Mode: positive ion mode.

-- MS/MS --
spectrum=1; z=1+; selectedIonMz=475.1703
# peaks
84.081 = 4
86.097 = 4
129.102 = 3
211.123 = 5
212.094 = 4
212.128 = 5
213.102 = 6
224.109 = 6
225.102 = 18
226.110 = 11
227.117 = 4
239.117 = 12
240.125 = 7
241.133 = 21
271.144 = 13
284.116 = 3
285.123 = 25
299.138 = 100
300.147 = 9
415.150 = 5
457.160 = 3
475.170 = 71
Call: Formula candidates: C23H27N2O9+ (score 0.71, explains 93%). If right, neutral C23H26N2O9, [M+H]+. Assuming C23H27N2O9+: peaks explained: 415.150 C21H23N2O7+, 299.138 C17H19N2O3+, 285.123 C16H17N2O3+, 271.144 C16H19N2O2+, 241.133 C15H17N2O+, 240.125 C12H18NO4+, 225.102 C14H13N2O+, 213.102 C13H13N2O+, 212.128 C11H18NO3+, 211.123 C14H15N2+, 86.097 C5H12N+. Retention time: 150 s.

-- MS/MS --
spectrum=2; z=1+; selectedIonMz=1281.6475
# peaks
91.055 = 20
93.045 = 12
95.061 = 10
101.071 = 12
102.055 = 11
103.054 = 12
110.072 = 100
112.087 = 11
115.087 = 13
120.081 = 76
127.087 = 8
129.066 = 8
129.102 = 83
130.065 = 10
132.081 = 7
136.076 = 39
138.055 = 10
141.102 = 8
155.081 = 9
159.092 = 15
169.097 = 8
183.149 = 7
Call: By mass alone: 159.092 C10H11N2+, 132.081 C9H10N+, 130.065 C9H8N+, 129.066 C5H9N2O2+, 120.081 C8H10N+, 115.087 C5H11N2O+, 112.087 C5H10N3+, 110.072 C5H8N3+, 103.054 C8H7+, 102.055 C4H8NO2+, 101.071 C4H9N2O+, 95.061 C5H7N2+, 93.045 C5H5N2+, 91.055 C7H7+. Often a marker: 159.092 (tryptophan immonium), 120.081 (phenylalanine immonium), 110.072 (histidine immonium); isomers are possible. Retention time: 150 s.

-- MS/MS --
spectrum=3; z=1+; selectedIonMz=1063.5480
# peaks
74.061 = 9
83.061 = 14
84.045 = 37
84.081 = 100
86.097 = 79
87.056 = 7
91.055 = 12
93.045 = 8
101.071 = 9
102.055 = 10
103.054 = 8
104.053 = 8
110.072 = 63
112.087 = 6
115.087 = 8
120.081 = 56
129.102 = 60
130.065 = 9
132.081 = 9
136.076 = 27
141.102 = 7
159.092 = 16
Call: By mass alone: 159.092 C10H11N2+, 132.081 C9H10N+, 130.065 C9H8N+, 120.081 C8H10N+, 115.087 C5H11N2O+, 112.087 C5H10N3+, 110.072 C5H8N3+, 103.054 C8H7+, 102.055 C4H8NO2+, 101.071 C4H9N2O+, 93.045 C5H5N2+, 91.055 C7H7+, 87.056 C3H7N2O+, 86.097 C5H12N+, 84.081 C5H10N+, 84.045 C4H6NO+, 83.061 C4H7N2+, 74.061 C3H8NO+. Often a marker: 159.092 (tryptophan immonium), 120.081 (phenylalanine immonium), 110.072 (histidine immonium); isomers are possible. Retention time: 152 s.

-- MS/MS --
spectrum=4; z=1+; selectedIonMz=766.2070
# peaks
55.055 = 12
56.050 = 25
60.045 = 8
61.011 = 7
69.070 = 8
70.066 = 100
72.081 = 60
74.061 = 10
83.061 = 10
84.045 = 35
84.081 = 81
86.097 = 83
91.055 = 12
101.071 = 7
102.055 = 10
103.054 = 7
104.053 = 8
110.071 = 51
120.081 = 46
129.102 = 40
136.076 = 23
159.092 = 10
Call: By mass alone: 159.092 C10H11N2+, 120.081 C8H10N+, 110.071 C5H8N3+, 103.054 C8H7+, 102.055 C4H8NO2+, 101.071 C4H9N2O+, 91.055 C7H7+, 86.097 C5H12N+, 84.081 C5H10N+, 84.045 C4H6NO+, 83.061 C4H7N2+, 74.061 C3H8NO+, 72.081 C4H10N+, 70.066 C4H8N+, 69.070 C5H9+, 60.045 C2H6NO+, 56.050 C3H6N+, 55.055 C4H7+. Often a marker: 120.081 (phenylalanine immonium), 110.071 (histidine immonium), 86.097 (leucine or isoleucine immonium); isomers are possible. Retention time: 152 s.

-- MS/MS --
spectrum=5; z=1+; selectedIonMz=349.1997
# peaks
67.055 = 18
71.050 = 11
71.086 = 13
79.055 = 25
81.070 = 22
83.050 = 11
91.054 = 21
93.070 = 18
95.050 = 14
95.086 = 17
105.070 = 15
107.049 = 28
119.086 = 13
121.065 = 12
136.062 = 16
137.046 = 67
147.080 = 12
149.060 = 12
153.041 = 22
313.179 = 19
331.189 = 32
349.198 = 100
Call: Neutral losses: 2 H2O to 313.179. By mass alone: 119.086 C9H11+, 107.049 C7H7O+, 105.070 C8H9+, 95.086 C7H11+, 95.050 C6H7O+, 93.070 C7H9+, 91.054 C7H7+, 83.050 C5H7O+, 81.070 C6H9+, 79.055 C6H7+, 71.086 C5H11+, 71.050 C4H7O+, 67.055 C5H7+. Often a marker: 91.054 (benzyl or tropylium); isomers are possible. Retention time: 152 s.

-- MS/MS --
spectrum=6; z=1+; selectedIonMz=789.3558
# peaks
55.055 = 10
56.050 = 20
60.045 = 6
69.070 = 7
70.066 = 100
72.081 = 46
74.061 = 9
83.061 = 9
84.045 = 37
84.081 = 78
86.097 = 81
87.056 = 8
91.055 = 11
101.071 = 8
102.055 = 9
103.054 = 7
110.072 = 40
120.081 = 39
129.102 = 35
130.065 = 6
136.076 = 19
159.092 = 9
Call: By mass alone: 159.092 C10H11N2+, 130.065 C9H8N+, 120.081 C8H10N+, 110.072 C5H8N3+, 103.054 C8H7+, 102.055 C4H8NO2+, 101.071 C4H9N2O+, 91.055 C7H7+, 87.056 C3H7N2O+, 86.097 C5H12N+, 84.081 C5H10N+, 84.045 C4H6NO+, 83.061 C4H7N2+, 74.061 C3H8NO+, 72.081 C4H10N+, 70.066 C4H8N+, 69.070 C5H9+, 60.045 C2H6NO+, 56.050 C3H6N+, 55.055 C4H7+. Often a marker: 120.081 (phenylalanine immonium), 110.072 (histidine immonium), 86.097 (leucine or isoleucine immonium); isomers are possible. Retention time: 157 s.

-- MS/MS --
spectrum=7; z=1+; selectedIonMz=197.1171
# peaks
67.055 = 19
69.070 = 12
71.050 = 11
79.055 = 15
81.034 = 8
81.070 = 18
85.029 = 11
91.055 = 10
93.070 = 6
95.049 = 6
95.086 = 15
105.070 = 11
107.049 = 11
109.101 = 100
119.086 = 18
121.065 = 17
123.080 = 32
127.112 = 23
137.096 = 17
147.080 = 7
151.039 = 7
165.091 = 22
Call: Composition C11H17O3+; not identified further. This scan alone may not settle the call. (p = 0.97). Retention time: 159 s.
Assigned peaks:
- 67.055 C5H7+
- 69.070 C5H9+
- 71.050 C4H7O+
- 79.055 C6H7+
- 81.034 C5H5O+
- 81.070 C6H9+
- 85.029 C4H5O2+
- 91.055 C7H7+
- 93.070 C7H9+
- 95.049 C6H7O+
- 95.086 C7H11+
- 105.070 C8H9+ (C3H8O3 lost)
- 107.049 C7H7O+ (C4H10O2 lost)
- 109.101 C8H13+ (C3H4O3 lost)
- 119.086 C9H11+ (C2H6O3 lost)
- 121.065 C8H9O+ (C3H8O2 lost)
- 123.080 C8H11O+ (C3H6O2 lost)
- 127.112 C8H15O+ (C3H2O2 lost)
- 137.096 C9H13O+ (C2H4O2 lost)
- 147.080 C10H11O+ (CH6O2 lost)
- 165.091 C10H13O2+ (CH4O lost)

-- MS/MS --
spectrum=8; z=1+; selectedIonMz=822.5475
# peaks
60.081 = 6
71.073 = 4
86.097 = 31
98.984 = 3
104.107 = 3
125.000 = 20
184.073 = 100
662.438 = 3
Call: By mass alone: 86.097 C5H12N+, 60.081 C3H10N+. Retention time: 198 s.

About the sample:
Source: Golden Syrian hamster
MS platform: Q Exactive Plus
Sample: material: liver; health: infected with Leishmania donovani; treatment: no antibiotics; method: C8 column, positive mode, Q Exactive Plus
Study: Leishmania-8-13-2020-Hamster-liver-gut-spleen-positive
